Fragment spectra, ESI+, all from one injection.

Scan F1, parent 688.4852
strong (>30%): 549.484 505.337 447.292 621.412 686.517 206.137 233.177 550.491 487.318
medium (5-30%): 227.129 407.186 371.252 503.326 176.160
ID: No confident formula. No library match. It comes off at 8.3 min.

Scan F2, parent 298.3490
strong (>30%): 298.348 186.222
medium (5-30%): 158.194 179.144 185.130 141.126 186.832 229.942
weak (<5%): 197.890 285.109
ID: Best ion formula, uncertain: C20H44N+. This scan alone may not settle the call. It comes off at 6.4 min.

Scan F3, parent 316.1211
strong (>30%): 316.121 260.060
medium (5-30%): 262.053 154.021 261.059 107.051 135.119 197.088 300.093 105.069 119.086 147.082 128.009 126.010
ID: The ion is C17H19ClN3O+. This scan alone may not settle the call. It comes off at 8.2 min.

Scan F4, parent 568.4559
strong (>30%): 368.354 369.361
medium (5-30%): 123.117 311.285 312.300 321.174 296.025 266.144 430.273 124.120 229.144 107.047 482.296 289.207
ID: Ion C33H62NO6+, likely [M+H]+ of C33H61NO6; structure open. This scan alone may not settle the call. It comes off at 7.5 min.
Peaks:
  368.354 C23H46NO2+
  229.144 C12H21O4+
  123.117 C9H15+
Possible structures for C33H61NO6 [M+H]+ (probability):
  18% CCCCCCCCCCCCCCCCCC(=O)OCCN1C(C)(C)CC(OC(=O)CCC(=O)O)CC1(C)C (in silico)
  82% other

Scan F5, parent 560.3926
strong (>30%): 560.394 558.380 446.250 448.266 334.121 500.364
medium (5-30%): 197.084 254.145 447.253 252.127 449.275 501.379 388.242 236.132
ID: Best ion formula, uncertain: C31H55NNaO6+. This scan alone may not settle the call. It comes off at 8.4 min.

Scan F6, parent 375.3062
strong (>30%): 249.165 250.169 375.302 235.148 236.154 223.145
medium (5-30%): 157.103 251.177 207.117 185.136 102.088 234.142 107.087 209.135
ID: Best ion formula, uncertain: C28H39+. It comes off at 8.0 min.
Peaks:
  375.302 precursor
  249.165 C19H21+ loss of C9H18
  235.148 C18H19+ loss of C10H20
  207.117 C16H15+ loss of C12H24
  107.087 C8H11+

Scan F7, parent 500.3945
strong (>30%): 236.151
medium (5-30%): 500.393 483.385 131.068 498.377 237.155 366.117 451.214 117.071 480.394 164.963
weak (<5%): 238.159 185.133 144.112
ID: Best ion formula, uncertain: C28H54NO6+. It comes off at 6.4 min.

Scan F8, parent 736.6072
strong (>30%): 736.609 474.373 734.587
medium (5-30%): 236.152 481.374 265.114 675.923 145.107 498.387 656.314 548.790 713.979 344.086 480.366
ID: Best ion formula, uncertain: C44H82NO7+. It comes off at 5.8 min.

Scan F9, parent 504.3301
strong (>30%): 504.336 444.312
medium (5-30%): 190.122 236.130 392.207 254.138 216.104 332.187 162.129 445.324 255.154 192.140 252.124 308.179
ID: Neutral losses: C2H4O2 to 444.312. Small ions: 162.129 C11H16N+. No confident formula. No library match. It comes off at 7.6 min.

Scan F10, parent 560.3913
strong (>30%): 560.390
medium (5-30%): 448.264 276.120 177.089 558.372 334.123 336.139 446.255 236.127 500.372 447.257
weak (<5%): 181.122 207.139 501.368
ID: Ion C31H55NNaO6+, likely [M+Na]+ of C31H55NO6; structure open. This scan alone may not settle the call. It comes off at 8.3 min.
Peaks:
  560.390 precursor
  500.372 C29H51NNaO4+ loss of C2H4O2
  448.264 C23H39NNaO6+ loss of C8H16
  336.139 C15H23NNaO6+
  276.120 C13H19NNaO4+
  207.139 C13H19O2+
  181.122 C11H17O2+

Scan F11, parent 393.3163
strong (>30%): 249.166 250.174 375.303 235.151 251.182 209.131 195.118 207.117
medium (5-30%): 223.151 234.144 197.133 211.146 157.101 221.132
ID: Best ion formula, uncertain: C28H41O+. It comes off at 8.0 min.
Peaks:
  375.303 C28H39+ loss of H2O
  249.166 C19H21+ loss of C9H20O
  221.132 C17H17+ loss of C11H24O
  209.131 C16H17+ loss of C12H24O
  207.117 C16H15+ loss of C12H26O
  197.133 C15H17+ loss of C13H24O
  195.118 C15H15+ loss of C13H26O
  157.101 C12H13+

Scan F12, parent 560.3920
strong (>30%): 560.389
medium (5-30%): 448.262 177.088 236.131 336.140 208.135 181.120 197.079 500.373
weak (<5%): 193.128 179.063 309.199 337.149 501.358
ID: Best ion formula, uncertain: C31H55NNaO6+. This scan alone may not settle the call. It comes off at 8.3 min.

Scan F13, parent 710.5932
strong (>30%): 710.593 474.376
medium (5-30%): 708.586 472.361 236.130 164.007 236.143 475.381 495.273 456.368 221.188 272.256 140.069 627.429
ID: Best ion formula, uncertain: C42H80NO7+. It comes off at 7.7 min.
Peaks:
  474.376 C26H52NO6+
  472.361 C26H50NO6+
  456.368 C26H50NO5+
  272.256 C16H34NO2+
  236.143 C17H18N+
  236.130 C13H18NO3+
  221.188 C15H25O+
  140.069 C7H10NO2+

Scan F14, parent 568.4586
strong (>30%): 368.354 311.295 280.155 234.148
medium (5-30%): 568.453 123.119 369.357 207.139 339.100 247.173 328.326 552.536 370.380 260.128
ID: Best ion formula, uncertain: C33H62NO6+. This scan alone may not settle the call. It comes off at 7.6 min.
Peaks:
  568.453 precursor
  368.354 C23H46NO2+
  311.295 C20H39O2+
  280.155 C15H22NO4+
  260.128 C15H18NO3+
  234.148 C14H20NO2+
  207.139 C13H19O2+
Possible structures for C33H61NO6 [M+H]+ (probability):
  13% CCCCCCCCCCCCCCCCCC(=O)OCCN1C(C)(C)CC(OC(=O)CCC(=O)O)CC1(C)C (in silico)
  87% other

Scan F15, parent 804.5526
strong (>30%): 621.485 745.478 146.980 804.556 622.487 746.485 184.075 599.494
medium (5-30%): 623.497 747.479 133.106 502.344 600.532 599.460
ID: Tentatively the lipid PC 36:4 (C44H80NO8P, [M+Na]+). It comes off at 7.9 min.
Peaks:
  804.556 precursor
  745.478 C41H71NaO8P+ loss of C3H9N
  146.980 C2H5NaO4P+

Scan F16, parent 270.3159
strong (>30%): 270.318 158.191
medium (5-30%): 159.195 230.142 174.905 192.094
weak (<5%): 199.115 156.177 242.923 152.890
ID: The ion is C18H40N+. This scan alone may not settle the call. It comes off at 5.8 min.

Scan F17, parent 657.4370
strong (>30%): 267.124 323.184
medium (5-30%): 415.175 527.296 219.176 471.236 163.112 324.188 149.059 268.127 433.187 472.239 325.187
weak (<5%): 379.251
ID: Tentatively CC(C)(C)c1cc(CCC(=O)OCC(CO)(CO)COC(=O)CCc2cc(C(C)(C)C)c(O)c(C(C)(C)C)c2)cc(C(C)(C)C)c1O (C39H60O8, [M+H]+). Likely class: Benzene and substituted derivatives. It comes off at 7.5 min.
Peaks:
  527.296 C31H43O7+ loss of C8H18O
  471.236 C27H35O7+ loss of C12H26O
  433.187 C23H29O8+
  415.175 C23H27O7+
  323.184 C18H27O5+
  267.124 C14H19O5+
  163.112 C11H15O+
  149.059 C9H9O2+
Possible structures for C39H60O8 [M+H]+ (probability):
  63% CC(C)(C)c1cc(CCC(=O)OCC(CO)(CO)COC(=O)CCc2cc(C(C)(C)C)c(O)c(C(C)(C)C)c2)cc(C(C)(C)C)c1O
  7% CC(C)(C)c1cc(CCC(=O)OCC(C)(COC(=O)CCc2cc(C(C)(C)C)c(O)c(C(C)(C)C)c2)C(O)O)cc(C(C)(C)C)c1O
  30% other

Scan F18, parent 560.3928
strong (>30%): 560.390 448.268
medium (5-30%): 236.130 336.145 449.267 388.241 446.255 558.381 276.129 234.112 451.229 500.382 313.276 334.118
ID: Ion C31H55NNaO6+, likely [M+Na]+ of C31H55NO6; structure open. This scan alone may not settle the call. It comes off at 8.3 min.
Peaks:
  560.390 precursor
  448.268 C23H39NNaO6+ loss of C8H16
  446.255 C23H37NNaO6+ loss of C8H18
  236.130 C13H18NO3+

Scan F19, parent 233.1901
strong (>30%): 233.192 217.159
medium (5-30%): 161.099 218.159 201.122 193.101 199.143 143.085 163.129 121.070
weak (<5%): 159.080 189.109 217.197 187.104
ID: Ion C16H25O+, likely [M+H]+ of C16H24O; structure open. This scan alone may not settle the call. It comes off at 6.6 min.
Peaks:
  233.192 precursor
  217.159 C15H21O+ loss of CH4

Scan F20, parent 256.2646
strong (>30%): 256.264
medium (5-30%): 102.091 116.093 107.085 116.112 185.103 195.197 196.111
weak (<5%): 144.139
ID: Ion C16H34NO+, likely [M+H]+ of C16H33NO; structure open. This scan alone may not settle the call. It comes off at 7.2 min.
Peaks:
  256.264 precursor
  144.139 C8H18NO+ loss of C8H16
  107.085 C8H11+ loss of C8H23NO
  102.091 C5H12NO+ loss of C11H22
Possible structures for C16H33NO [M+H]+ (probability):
  16% N-undecylpentanamide, CCCCCCCCCCCNC(=O)CCCC
  5% N-heptyl-7-methyloctanamide, CCCCCCCNC(=O)CCCCCC(C)C
  3% N-(9-methyldecyl)pentanamide, CCCCC(=O)NCCCCCCCCC(C)C
  76% other

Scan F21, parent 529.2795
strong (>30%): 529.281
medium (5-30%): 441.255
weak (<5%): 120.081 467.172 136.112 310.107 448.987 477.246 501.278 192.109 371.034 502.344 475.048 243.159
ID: Small ions: 136.112 C9H14N+, 120.081 C8H10N+. No confident formula. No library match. It comes off at 5.9 min.

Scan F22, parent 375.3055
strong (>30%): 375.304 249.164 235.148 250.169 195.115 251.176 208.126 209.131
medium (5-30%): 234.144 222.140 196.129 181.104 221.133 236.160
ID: Best ion formula, uncertain: C28H39+. This scan alone may not settle the call. It comes off at 8.0 min.
Peaks:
  375.304 precursor
  249.164 C19H21+ loss of C9H18
  235.148 C18H19+ loss of C10H20
  221.133 C17H17+ loss of C11H22
  209.131 C16H17+ loss of C12H22
  195.115 C15H15+ loss of C13H24

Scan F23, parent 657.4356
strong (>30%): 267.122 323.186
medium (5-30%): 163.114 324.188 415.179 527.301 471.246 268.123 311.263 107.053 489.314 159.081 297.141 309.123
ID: Tentatively CC(C)(C)c1cc(CCC(=O)OCC(CO)(CO)COC(=O)CCc2cc(C(C)(C)C)c(O)c(C(C)(C)C)c2)cc(C(C)(C)C)c1O (C39H60O8, [M+H]+). Likely class: Benzene and substituted derivatives. This scan alone may not settle the call. It comes off at 7.5 min.
Peaks:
  527.301 C31H43O7+ loss of C8H18O
  323.186 C18H27O5+
  267.122 C14H19O5+
  159.081 C11H11O+
Possible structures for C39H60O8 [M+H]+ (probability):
  59% CC(C)(C)c1cc(CCC(=O)OCC(CO)(CO)COC(=O)CCc2cc(C(C)(C)C)c(O)c(C(C)(C)C)c2)cc(C(C)(C)C)c1O
  5% CC(C)(C)c1cc(CCC(=O)OCC(C)(COC(=O)CCc2cc(C(C)(C)C)c(O)c(C(C)(C)C)c2)C(O)O)cc(C(C)(C)C)c1O
  36% other

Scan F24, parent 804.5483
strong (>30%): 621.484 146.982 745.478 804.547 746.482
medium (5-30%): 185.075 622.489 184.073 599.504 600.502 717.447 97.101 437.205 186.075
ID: Tentatively the lipid PC 36:4 (C44H80NO8P, [M+Na]+). It comes off at 8.0 min.
Peaks:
  804.547 precursor
  745.478 C41H71NaO8P+ loss of C3H9N
  717.447 C39H67NaO8P+ loss of C5H13N
  146.982 C2H5NaO4P+
  97.101 C7H13+

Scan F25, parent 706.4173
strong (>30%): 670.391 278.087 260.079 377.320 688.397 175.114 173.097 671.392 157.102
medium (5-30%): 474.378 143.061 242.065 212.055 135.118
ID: Small ions: 157.102 C12H13+. No confident formula. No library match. It comes off at 6.5 min.

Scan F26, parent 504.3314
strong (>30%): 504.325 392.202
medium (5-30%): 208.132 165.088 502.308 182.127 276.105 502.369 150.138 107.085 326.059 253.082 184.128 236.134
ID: Best ion formula, uncertain: C27H47NNaO6+. This scan alone may not settle the call. It comes off at 7.6 min.
Peaks:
  504.325 precursor
  392.202 C19H31NNaO6+ loss of C8H16
  165.088 C8H14NaO2+
  107.085 C8H11+

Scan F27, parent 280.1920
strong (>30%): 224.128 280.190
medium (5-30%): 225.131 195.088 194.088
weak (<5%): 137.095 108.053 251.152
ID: Ion C16H26NO3+, likely [M+H]+ of C16H25NO3; structure open. This scan alone may not settle the call. It comes off at 6.0 min.
Peaks:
  280.190 precursor
  224.128 C12H18NO3+ loss of C4H8
  137.095 C9H13O+ loss of C7H13NO2

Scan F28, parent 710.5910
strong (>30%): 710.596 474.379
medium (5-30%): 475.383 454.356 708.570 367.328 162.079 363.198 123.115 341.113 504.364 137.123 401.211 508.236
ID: Best ion formula, uncertain: C42H80NO7+. It comes off at 7.6 min.

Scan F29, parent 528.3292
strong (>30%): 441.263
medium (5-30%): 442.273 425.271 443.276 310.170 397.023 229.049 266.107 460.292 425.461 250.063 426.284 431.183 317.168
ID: Tentatively the lipid LDGTS 19:5 (C29H47NO6, [M+Na]+). This ion alone may not settle the call. It comes off at 6.0 min.
Peaks:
  425.271 C27H37O4+ loss of C2H10NNaO2

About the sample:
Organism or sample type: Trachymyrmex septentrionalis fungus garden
Instrument: maXis
Material: fungus garden
Method: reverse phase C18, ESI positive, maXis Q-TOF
Latitude and longitude as deposited: 34.68 N, 78.60 W
Extract: dichloromethane-methanol 2:1
Project: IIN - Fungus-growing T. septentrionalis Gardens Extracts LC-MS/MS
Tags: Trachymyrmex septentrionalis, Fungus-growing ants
